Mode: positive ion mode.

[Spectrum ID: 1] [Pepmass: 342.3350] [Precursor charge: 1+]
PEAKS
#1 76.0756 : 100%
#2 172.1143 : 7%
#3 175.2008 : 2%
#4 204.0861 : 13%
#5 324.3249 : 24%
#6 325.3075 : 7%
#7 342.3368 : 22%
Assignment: Tentatively N-(2-hydroxypropyl)octadecanamide, CCCCCCCCCCCCCCCCCC(=O)NCC(C)O or a related isomer (C21H43NO2, [M+H]+). Class: Fatty Acyls. Confidence 0.56. Elutes at 694 s.
Structure candidates for C21H43NO2 [M+H]+, most likely first: N-(2-hydroxypropyl)octadecanamide, CCCCCCCCCCCCCCCCCC(=O)NCC(C)O 0.56; something else 0.44
Peaks: m/z 342.3368 C21H44NO2+ precursor; m/z 324.3249 C21H42NO+ (H2O lost); m/z 76.0756 C3H10NO+

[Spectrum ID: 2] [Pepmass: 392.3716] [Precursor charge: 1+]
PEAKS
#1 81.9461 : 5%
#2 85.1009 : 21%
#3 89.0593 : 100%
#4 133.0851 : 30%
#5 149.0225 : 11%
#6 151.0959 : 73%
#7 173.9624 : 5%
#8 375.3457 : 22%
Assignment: [M+NH4]+ of C22H46O4; probably 2-[2-(2-hexadecoxyethoxy)ethoxy]ethanol, CCCCCCCCCCCCCCCCOCCOCCOCCO or a near isomer. Class: Organooxygen compounds. Confidence 0.71. Elutes at 714 s.
Structure candidates for C22H46O4 [M+NH4]+, most likely first: 2-[2-(2-hexadecoxyethoxy)ethoxy]ethanol, CCCCCCCCCCCCCCCCOCCOCCOCCO 0.71; something else 0.29
Peaks: m/z 375.3457 C22H47O4+ (NH3 lost); m/z 151.0959 C6H15O4+; m/z 85.1009 C6H13+

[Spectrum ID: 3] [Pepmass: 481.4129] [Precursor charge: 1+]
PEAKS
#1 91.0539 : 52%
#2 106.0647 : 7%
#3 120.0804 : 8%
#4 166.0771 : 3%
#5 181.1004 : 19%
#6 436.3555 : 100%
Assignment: Tentatively N,N-dibenzyloctadecanamide, CCCCCCCCCCCCCCCCCC(=O)N(Cc1ccccc1)Cc1ccccc1 or a related isomer (C32H49NO, [M+NH4]+). Confidence 0.64. Elutes at 772 s.
Structure candidates for C32H49NO [M+NH4]+, most likely first: N,N-dibenzyloctadecanamide, CCCCCCCCCCCCCCCCCC(=O)N(Cc1ccccc1)Cc1ccccc1 0.64; something else 0.36
Peaks: m/z 436.3555 C30H46NO+ (C2H7N lost); m/z 181.1004 C14H13+; m/z 120.0804 C8H10N+; m/z 106.0647 C7H8N+; m/z 91.0539 C7H7+

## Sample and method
Source given for the study: environmental samples
Acquired on: Q Exactive
Study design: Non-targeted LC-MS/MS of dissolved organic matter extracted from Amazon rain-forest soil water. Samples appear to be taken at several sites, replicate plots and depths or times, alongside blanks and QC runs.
Extract: solid phase extraction (PPL), methanol
Method: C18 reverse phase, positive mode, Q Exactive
Setting: Amazon rain-forest soil
Material: soil dissolved organic matter
Title: Soil DOM
